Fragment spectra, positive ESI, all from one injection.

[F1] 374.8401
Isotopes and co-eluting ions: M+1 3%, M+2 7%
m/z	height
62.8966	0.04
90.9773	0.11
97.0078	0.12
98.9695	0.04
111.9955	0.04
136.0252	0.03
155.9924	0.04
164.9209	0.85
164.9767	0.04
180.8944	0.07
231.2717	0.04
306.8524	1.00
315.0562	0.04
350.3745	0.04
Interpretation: Likely inorganic or metal-containing ion. (p = 0.80). tR 33.5 min. Energy setting: 27.5.

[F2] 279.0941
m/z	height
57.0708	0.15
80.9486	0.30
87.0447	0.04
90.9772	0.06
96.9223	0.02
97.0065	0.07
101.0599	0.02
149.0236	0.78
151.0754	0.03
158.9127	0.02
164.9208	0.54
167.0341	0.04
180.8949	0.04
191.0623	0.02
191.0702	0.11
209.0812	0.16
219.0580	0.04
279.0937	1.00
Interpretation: Tentative composition C18H16OP+. Some main peaks are unassigned, so the spectrum may be mixed. The spectrum may be mixed. tR 33.5 min. Energy setting: 27.5.

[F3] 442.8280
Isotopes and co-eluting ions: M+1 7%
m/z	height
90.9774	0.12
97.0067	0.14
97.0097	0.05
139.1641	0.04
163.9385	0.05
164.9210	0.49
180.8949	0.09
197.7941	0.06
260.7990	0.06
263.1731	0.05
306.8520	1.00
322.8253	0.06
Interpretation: Likely inorganic or metal-containing ion. (p = 0.80). tR 33.6 min. Energy setting: 27.5.

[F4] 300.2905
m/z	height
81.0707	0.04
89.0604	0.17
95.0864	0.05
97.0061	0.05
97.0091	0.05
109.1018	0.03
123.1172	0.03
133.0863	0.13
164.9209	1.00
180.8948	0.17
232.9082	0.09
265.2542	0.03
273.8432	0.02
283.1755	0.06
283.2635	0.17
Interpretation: Tentative composition C18H38NO2+. Some main peaks are unassigned, so the spectrum may be mixed. The spectrum may be mixed. tR 33.6 min. Energy setting: 27.5.

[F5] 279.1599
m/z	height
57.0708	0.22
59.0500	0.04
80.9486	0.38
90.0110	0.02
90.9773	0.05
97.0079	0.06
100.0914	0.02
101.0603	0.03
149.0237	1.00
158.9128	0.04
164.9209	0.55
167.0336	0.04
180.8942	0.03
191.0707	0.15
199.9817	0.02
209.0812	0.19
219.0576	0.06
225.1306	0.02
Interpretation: Tentative composition C16H23O4+. Likely class: Benzene and substituted derivatives. This scan alone may not settle the call. (p = 0.88) The spectrum may be mixed. tR 33.6 min. Energy setting: 27.5.
Peak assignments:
- 209.0812 C11H13O4+ (C5H10 lost)
- 191.0707 C11H11O3+ (C5H12O lost)
- 149.0237 C8H5O3+
- 57.0708 C4H9+
Structure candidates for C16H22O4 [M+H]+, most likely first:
- Diisobutyl phthalate, CC(C)COC(=O)c1ccccc1C(=O)OCC(C)C 0.11
- O=C1CCC2(CC1)OOC1(O2)C2CC3CC(C2)CC1C3 0.03
- other 0.86

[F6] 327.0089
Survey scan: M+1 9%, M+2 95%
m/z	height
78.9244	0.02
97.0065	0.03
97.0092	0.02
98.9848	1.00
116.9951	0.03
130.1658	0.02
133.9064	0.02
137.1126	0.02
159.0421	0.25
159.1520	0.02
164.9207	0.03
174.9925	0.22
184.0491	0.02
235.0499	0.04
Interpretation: Tentative composition C9H19Cl3O4P+. tR 33.6 min. Energy setting: 27.5.

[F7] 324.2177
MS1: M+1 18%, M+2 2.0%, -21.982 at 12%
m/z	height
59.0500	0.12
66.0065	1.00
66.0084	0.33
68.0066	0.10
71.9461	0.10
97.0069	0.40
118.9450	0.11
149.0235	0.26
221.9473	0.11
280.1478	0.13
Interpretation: Tentative composition C18H30NO4+. This scan alone may not settle the call. Some main peaks are unassigned, so the spectrum may be mixed. tR 33.6 min. Energy setting: 27.5.

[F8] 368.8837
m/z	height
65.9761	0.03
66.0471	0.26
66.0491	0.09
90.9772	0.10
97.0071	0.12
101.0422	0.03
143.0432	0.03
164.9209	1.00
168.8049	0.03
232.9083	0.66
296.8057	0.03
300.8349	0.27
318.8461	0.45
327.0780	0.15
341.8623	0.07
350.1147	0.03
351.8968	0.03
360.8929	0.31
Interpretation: Likely inorganic or metal-containing ion. (p = 0.80) The spectrum may be mixed. tR 33.6 min. Energy setting: 27.5.

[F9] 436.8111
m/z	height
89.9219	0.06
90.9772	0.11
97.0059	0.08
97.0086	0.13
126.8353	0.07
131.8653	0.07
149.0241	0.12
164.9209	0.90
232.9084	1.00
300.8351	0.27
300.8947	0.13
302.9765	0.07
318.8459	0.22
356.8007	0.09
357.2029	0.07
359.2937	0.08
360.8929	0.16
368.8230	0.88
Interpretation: Likely inorganic or metal-containing ion. (p = 0.80) The spectrum may be mixed. tR 33.6 min. Energy setting: 27.5.

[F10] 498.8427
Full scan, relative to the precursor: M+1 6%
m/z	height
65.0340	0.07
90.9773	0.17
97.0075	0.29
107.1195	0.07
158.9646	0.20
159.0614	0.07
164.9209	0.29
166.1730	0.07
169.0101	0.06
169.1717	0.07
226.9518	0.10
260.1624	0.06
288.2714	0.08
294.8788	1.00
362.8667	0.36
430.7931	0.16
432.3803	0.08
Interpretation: Likely inorganic or metal-containing ion. (p = 0.80). tR 33.6 min. Energy setting: 27.5.

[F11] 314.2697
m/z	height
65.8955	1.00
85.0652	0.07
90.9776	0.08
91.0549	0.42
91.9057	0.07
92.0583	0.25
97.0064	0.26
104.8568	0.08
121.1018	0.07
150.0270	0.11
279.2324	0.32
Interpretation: Tentative composition C18H36NO3+. This scan alone may not settle the call. Some main peaks are unassigned, so the spectrum may be mixed. The spectrum may be mixed. tR 33.6 min. Energy setting: 27.5.

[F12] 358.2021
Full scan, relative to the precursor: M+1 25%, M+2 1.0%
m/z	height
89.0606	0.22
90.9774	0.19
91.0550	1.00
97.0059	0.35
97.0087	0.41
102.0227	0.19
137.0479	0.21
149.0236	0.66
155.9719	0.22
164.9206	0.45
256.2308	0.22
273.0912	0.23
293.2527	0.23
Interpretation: Tentative composition C21H28NO4+. Some main peaks are unassigned, so the spectrum may be mixed. tR 33.6 min. Energy setting: 27.5.

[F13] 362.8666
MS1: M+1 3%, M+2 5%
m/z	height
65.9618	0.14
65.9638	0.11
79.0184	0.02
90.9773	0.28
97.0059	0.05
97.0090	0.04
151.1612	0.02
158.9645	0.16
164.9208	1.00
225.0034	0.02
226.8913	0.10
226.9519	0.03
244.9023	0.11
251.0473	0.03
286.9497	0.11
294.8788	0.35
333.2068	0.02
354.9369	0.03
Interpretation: Likely inorganic or metal-containing ion. (p = 0.80). tR 33.6 min. Energy setting: 27.5.

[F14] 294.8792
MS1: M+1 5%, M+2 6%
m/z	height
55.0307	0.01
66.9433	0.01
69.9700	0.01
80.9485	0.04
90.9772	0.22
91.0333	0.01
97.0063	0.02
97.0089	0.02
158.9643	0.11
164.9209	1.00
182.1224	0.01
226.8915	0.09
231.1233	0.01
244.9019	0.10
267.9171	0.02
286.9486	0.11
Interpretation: Likely inorganic or metal-containing ion. (p = 0.80). tR 33.6 min. Energy setting: 27.5.

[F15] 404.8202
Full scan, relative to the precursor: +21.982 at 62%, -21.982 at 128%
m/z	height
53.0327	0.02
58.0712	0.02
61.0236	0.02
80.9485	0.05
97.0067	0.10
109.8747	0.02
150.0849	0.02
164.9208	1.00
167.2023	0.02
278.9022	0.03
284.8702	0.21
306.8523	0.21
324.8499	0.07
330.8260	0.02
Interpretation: Likely inorganic or metal-containing ion. (p = 0.80). tR 33.6 min. Energy setting: 27.5.

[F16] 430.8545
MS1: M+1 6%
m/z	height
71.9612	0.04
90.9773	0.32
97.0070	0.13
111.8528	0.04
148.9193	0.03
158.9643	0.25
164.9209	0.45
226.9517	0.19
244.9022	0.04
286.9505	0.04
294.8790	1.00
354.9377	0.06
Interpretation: Likely inorganic or metal-containing ion. (p = 0.80). tR 33.6 min. Energy setting: 27.5.

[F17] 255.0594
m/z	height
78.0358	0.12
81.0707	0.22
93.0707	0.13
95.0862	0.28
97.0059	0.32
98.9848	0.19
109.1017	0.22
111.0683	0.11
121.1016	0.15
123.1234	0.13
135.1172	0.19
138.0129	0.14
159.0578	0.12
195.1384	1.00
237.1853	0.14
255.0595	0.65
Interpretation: No formula scored well. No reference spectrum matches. The spectrum may be mixed. tR 33.6 min. Energy setting: 27.5.

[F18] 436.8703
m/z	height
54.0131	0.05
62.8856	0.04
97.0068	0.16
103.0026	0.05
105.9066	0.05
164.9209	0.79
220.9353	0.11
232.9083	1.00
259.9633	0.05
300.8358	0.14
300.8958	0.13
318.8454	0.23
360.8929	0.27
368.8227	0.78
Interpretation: Likely inorganic or metal-containing ion. (p = 0.80) The spectrum may be mixed. tR 33.6 min. Energy setting: 27.5.

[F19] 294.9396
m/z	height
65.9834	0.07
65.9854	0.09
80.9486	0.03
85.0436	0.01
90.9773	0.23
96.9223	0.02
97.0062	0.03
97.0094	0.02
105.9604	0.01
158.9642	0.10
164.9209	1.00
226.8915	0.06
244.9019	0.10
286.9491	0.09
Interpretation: Likely inorganic or metal-containing ion. This scan alone may not settle the call. (p = 0.78) The spectrum may be mixed. tR 33.6 min. Energy setting: 27.5.

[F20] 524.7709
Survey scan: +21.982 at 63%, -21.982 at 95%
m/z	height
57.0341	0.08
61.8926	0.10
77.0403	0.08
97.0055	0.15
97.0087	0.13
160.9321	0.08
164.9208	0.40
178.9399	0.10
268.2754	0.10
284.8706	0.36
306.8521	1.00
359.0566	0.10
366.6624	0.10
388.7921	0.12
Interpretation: Likely inorganic or metal-containing ion. (p = 0.80). tR 33.6 min. Energy setting: 27.5.

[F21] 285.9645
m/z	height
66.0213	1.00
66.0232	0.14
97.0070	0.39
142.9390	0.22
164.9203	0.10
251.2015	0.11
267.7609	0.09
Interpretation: Likely inorganic or metal-containing ion. This scan alone may not settle the call. (p = 0.78) The spectrum may be mixed. tR 33.6 min. Energy setting: 27.5.

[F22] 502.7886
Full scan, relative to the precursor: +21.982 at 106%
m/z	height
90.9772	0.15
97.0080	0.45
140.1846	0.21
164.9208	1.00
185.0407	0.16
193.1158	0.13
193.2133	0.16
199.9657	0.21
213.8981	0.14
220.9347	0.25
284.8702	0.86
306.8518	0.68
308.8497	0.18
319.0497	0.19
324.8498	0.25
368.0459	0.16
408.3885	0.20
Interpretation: Likely inorganic or metal-containing ion. (p = 0.80). tR 33.7 min. Energy setting: 27.5.

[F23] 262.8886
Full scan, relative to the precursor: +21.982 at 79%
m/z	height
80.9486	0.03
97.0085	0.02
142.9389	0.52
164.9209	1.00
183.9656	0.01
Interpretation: Likely inorganic or metal-containing ion. (p = 0.80). tR 33.7 min. Energy setting: 27.5.

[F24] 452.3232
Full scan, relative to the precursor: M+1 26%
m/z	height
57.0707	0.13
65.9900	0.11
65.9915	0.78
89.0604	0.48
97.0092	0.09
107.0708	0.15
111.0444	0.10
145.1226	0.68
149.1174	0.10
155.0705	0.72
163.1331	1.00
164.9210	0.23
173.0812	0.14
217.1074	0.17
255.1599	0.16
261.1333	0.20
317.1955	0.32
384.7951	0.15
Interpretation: [M+NH4]+ of C22H42O8; best candidate, uncertain: Bis[2-(2-butoxyethoxy)ethyl] hexandioate, CCCCOCCOCCOC(=O)CCCCC(=O)OCCOCCOCCCC. (p = 0.67). tR 33.7 min. Energy setting: 27.5.
Peak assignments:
- 217.1074 C10H17O5+
- 173.0812 C8H13O4+
- 163.1331 C8H19O3+
- 155.0705 C8H11O3+
- 149.1174 C7H17O3+
- 145.1226 C8H17O2+
- 111.0444 C6H7O2+
- 107.0708 C4H11O3+
- 89.0604 C4H9O2+
- 57.0707 C4H9+
Structure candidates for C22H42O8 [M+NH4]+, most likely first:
- Bis[2-(2-butoxyethoxy)ethyl] hexandioate, CCCCOCCOCCOC(=O)CCCCC(=O)OCCOCCOCCCC 0.67
- other 0.33

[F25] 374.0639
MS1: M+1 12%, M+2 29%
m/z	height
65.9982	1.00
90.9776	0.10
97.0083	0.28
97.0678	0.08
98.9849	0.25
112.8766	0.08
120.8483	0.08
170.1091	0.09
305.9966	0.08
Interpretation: Likely inorganic or metal-containing ion. This scan alone may not settle the call. (p = 0.78). tR 33.7 min. Energy setting: 27.5.

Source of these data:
Organism: Homo sapiens
Instrument: Thermo Q Exactive Orbitrap
Study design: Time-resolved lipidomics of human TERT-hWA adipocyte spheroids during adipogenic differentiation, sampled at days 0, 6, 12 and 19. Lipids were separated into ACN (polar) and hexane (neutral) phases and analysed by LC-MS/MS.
Sample: material: Adipocyte spheroids; treatment: adipogenic differentiation cocktail; time: day 12; strain: TERT-hWA; method: ACN phase; reversed phase C18; positive mode; extract: ACN phase
Study: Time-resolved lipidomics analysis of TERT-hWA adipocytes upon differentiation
